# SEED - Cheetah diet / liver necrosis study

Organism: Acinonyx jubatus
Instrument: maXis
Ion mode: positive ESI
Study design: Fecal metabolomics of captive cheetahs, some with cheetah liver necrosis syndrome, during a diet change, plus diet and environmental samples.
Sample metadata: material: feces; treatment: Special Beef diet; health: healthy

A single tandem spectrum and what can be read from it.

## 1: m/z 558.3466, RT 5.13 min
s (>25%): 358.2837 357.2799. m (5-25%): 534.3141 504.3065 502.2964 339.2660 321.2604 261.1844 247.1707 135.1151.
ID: Composition C29H52NO7S+; not identified further. Likely class: Steroids and steroid derivatives. A better scan would help confirm this. (p = 0.97).
Fragment ions: 261.1844: C17H25O2+ | 321.2604: C21H37S+ | 357.2799: C21H41O2S+
